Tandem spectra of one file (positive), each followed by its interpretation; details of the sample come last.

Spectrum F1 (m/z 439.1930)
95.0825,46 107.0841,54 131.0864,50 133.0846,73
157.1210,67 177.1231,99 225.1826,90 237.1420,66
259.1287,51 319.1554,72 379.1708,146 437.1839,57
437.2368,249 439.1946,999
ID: Precursor loses C2H4O2 to 379.1708, C6H12O6 to 259.1287. By mass alone: 107.0841 C8H11+. RT = 3.4 min

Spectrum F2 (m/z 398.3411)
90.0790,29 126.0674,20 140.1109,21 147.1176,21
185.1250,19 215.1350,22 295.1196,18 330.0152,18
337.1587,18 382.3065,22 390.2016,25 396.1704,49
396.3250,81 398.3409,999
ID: Ion formula probably C27H44NO+. RT = 3.4 min

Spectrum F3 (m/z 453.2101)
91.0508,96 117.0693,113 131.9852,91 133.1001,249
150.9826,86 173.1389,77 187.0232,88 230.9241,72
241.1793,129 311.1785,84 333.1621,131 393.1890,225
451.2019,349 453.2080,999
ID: Ion formula probably C21H34NaO9+. A better scan would help confirm this. RT = 3.5 min

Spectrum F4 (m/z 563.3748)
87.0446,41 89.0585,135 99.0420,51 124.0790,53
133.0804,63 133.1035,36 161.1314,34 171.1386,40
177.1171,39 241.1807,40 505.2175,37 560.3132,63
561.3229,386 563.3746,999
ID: Ion formula probably C27H56NaO10+. Another ion of the same compound would help confirm this. RT = 3.5 min

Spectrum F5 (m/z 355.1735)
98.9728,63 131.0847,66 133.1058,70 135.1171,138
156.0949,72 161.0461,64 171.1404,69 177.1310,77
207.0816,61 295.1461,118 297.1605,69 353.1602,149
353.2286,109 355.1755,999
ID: By mass alone: 131.0847 C10H11+. RT = 3.5 min

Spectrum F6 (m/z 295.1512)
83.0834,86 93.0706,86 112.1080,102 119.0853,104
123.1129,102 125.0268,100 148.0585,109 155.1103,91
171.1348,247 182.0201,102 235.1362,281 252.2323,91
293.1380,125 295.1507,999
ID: Ion formula probably C14H24NaO5+. A better scan would help confirm this. RT = 3.5 min

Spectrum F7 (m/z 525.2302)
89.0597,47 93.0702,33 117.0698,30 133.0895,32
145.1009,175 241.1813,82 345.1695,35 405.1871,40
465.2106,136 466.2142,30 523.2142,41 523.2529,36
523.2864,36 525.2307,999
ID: Ion formula probably C24H38NaO11+. RT = 3.6 min.
Peaks:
- 89.0597 C4H9O2+
- 93.0702 C7H9+
- 117.0698 C9H9+
- 145.1009 C11H13+
- 465.2106 C24H33O9+ (loss of H5NaO2)
- 525.2307 C24H38NaO11+ precursor

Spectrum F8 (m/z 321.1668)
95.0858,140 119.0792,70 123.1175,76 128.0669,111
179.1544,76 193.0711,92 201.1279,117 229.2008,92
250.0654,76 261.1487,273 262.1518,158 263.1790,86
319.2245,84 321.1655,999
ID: Ion formula probably C16H26NaO5+. RT = 3.6 min

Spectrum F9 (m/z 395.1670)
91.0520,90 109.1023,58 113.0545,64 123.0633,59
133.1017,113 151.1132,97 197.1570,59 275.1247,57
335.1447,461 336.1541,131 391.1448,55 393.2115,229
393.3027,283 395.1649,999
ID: Composition C18H28NaO8+; not identified further. RT = 3.6 min

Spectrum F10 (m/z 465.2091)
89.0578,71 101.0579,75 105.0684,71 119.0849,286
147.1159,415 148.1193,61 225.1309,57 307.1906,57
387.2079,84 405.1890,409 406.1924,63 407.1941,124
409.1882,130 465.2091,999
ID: Ion formula probably C22H34NaO9+. RT = 3.6 min.
Peaks:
- 105.0684 C8H9+
- 119.0849 C9H11+
- 147.1159 C11H15+
- 225.1309 C9H21O6+
- 405.1890 C22H29O7+ (loss of H5NaO2)
- 465.2091 C22H34NaO9+ precursor

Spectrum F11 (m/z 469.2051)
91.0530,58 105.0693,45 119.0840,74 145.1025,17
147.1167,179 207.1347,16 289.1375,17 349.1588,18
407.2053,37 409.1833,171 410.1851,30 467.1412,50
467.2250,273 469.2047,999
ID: Precursor loses C2H4O2 to 409.1833. By mass alone: 147.1167 C11H15+, 119.0840 C9H11+, 105.0693 C8H9+, 91.0530 C7H7+. RT = 3.6 min

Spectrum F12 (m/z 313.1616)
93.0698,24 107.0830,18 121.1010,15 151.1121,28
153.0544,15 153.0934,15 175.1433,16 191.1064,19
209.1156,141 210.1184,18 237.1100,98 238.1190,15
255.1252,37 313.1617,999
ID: Ion formula probably C14H26NaO6+. A better scan would help confirm this. RT = 3.6 min

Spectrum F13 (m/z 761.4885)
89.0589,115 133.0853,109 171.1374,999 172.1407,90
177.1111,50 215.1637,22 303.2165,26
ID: Tentatively CCCCCCCC(=O)OCCOCCOCCOCCOCCOCCOCCOCCOCCOCCOCCOCCOCCOCCO (C36H72O16, [M+H]+). Class: Fatty Acyls. RT = 3.8 min.
Candidates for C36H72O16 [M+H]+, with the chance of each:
- CCCCCCCC(=O)OCCOCCOCCOCCOCCOCCOCCOCCOCCOCCOCCOCCOCCOCCO 70%
- CCCCC(CC)C(=O)OCCOCCOCCOCCOCCOCCOCCOCCOCCOCCOCCOCCOCCOCCO 6%
- none of these 24%
Peaks:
- 89.0589 C4H9O2+
- 133.0853 C6H13O3+
- 171.1374 C10H19O2+
- 177.1111 C8H17O4+

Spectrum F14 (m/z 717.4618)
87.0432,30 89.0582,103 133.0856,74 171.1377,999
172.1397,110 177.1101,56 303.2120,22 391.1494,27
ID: By mass alone: 171.1377 C10H19O2+, 133.0856 C6H13O3+. RT = 3.8 min

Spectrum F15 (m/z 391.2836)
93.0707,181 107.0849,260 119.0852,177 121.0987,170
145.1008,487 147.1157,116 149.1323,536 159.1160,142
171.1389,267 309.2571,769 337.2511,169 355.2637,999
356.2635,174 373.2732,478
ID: Tentatively 12-Ketolithocholic acid, CC(CCC(=O)O)C1CCC2C3CCC4CC(O)CCC4(C)C3CC(=O)C12C (C24H38O4, [M+H]+). Class: Steroids and steroid derivatives. RT = 3.8 min.
Candidates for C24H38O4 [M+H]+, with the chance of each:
- 12-Ketolithocholic acid, CC(CCC(=O)O)C1CCC2C3CCC4CC(O)CCC4(C)C3CC(=O)C12C 63%
- 3beta-Hydroxy-11-oxo-5beta-cholan-24-oic Acid, CC(CCC(=O)O)C1CCC2C3CCC4CC(O)CCC4(C)C3C(=O)CC12C 4%
- 7beta-Hydroxy-12-oxo-5beta-cholan-24-oic Acid, CC(CCC(=O)O)C1CCC2C3C(O)CC4CCCCC4(C)C3CC(=O)C12C 4%
- 3a,7k-chenodeoxy-cholic-acid, CC(CCC(=O)O)C1CCC2C3C(=O)CC4CC(O)CCC4(C)C3CCC12C 3%
- none of these 26%
Peaks:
- 107.0849 C8H11+
- 119.0852 C9H11+
- 145.1008 C11H13+
- 147.1157 C11H15+
- 149.1323 C11H17+
- 159.1160 C12H15+
- 309.2571 C23H33+ (loss of CH6O4)
- 337.2511 C24H33O+ (loss of 3 H2O)
- 373.2732 C24H37O3+ (loss of H2O)

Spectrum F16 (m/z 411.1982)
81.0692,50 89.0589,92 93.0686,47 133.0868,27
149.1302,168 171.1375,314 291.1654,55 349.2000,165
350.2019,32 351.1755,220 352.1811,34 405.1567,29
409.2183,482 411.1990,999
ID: C19H32NaO8+; most likely C19H32O8 as [M+Na]+. No structure assigned. RT = 3.8 min.
Peaks:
- 81.0692 C6H9+
- 89.0589 C4H9O2+
- 93.0686 C7H9+
- 171.1375 C10H19O2+
- 351.1755 C17H28NaO6+ (loss of C2H4O2)
- 411.1990 C19H32NaO8+ precursor

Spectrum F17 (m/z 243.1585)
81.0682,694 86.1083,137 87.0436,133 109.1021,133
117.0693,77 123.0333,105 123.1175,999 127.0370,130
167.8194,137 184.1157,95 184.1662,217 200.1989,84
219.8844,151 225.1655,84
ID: Composition C13H23O4+; not identified further. A better scan would help confirm this. RT = 3.8 min

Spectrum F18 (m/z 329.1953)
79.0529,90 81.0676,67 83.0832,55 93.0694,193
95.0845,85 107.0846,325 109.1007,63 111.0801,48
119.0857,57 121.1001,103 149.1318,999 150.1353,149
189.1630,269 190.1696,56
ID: C17H29O6+; most likely C17H28O6 as [M+H]+. No structure assigned. Class: Carboxylic acids and derivatives. RT = 3.9 min.
Peaks:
- 79.0529 C6H7+
- 93.0694 C7H9+
- 95.0845 C7H11+
- 107.0846 C8H11+
- 109.1007 C8H13+
- 111.0801 C7H11O+
- 119.0857 C9H11+
- 121.1001 C9H13+
- 149.1318 C11H17+ (loss of C6H12O6)
- 189.1630 C14H21+ (loss of C3H8O6)

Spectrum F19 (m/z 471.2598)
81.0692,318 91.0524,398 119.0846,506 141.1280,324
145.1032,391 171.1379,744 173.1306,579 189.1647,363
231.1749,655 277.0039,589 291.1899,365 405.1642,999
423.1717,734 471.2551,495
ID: By mass alone: 173.1306 C13H17+, 171.1379 C10H19O2+, 119.0846 C9H11+, 81.0692 C6H9+. RT = 3.9 min

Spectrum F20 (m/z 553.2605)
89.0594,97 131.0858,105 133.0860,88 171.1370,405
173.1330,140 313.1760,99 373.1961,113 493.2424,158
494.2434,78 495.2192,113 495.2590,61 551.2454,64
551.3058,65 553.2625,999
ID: Precursor loses C6H12O6 to 373.1961. By mass alone: 133.0860 C6H13O3+, 89.0594 C4H9O2+. RT = 3.9 min

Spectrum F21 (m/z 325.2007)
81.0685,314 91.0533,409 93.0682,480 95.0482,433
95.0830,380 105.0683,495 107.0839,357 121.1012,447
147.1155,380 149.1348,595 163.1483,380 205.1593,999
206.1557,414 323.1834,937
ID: Ion formula probably C18H29O5+. RT = 4.0 min

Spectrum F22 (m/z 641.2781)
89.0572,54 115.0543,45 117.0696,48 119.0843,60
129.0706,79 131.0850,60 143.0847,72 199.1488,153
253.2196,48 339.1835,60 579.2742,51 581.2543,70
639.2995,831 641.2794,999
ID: By mass alone: 143.0847 C11H11+, 131.0850 C10H11+, 119.0843 C9H11+, 117.0696 C9H9+, 115.0543 C9H7+. RT = 4.0 min

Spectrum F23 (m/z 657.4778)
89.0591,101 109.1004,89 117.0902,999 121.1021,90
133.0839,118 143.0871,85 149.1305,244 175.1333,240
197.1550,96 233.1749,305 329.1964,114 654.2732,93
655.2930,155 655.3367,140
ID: Likely PPG (11), CC(O)COC(C)COC(C)COC(C)COC(C)COC(C)COC(C)COC(C)COC(C)COC(C)COC(C)CO (C33H68O12, [M+H]+). RT = 4.0 min

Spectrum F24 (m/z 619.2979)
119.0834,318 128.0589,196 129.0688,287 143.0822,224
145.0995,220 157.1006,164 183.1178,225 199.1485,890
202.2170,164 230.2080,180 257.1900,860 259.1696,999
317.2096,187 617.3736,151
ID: By mass alone: 157.1006 C12H13+, 145.0995 C11H13+, 129.0688 C10H9+. RT = 4.0 min

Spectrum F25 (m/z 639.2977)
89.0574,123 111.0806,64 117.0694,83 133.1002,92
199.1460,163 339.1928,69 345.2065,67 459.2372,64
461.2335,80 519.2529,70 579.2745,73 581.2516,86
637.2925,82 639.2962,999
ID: Ion formula probably C30H48NaO13+. RT = 4.0 min.
Peaks:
- 111.0806 C7H11O+
- 117.0694 C9H9+
- 133.1002 C10H13+
- 199.1460 C15H19+
- 519.2529 C26H40NaO9+ (loss of C4H8O4)
- 579.2745 C28H44NaO11+ (loss of C2H4O2)
- 581.2516 C27H42NaO12+ (loss of C3H6O)

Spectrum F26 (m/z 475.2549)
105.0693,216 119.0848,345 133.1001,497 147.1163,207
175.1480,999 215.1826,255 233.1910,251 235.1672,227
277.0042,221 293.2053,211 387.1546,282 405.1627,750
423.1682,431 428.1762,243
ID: By mass alone: 147.1163 C11H15+, 133.1001 C10H13+, 119.0848 C9H11+, 105.0693 C8H9+. RT = 4.0 min

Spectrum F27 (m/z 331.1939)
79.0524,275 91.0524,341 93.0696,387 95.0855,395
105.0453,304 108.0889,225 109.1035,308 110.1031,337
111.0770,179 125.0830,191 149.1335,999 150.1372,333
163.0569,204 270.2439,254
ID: By mass alone: 95.0855 C7H11+, 93.0696 C7H9+. RT = 4.0 min

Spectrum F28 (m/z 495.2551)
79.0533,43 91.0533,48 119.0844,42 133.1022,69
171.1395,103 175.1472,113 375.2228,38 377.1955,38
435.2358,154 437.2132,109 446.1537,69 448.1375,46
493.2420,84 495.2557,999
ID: Ion formula probably C24H40NaO9+. A better scan would help confirm this. RT = 4.0 min.
Peaks:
- 79.0533 C6H7+
- 91.0533 C7H7+
- 119.0844 C9H11+
- 175.1472 C13H19+
- 377.1955 C21H29O6+ (loss of C3H11NaO3)
- 435.2358 C24H35O7+ (loss of H5NaO2)
- 495.2557 C24H40NaO9+ precursor

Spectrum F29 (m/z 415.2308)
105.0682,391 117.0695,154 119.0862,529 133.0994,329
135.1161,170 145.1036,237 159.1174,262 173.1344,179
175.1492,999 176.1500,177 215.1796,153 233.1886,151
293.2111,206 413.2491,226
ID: Ion formula probably C21H35O8+. A better scan would help confirm this. RT = 4.0 min

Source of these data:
Sample origin: Homo sapiens
Acquired on: maXis
Material: feces (swab extract)
Extract: 90% ethanol-water
Study: AMG Veg 500 09222016
Repository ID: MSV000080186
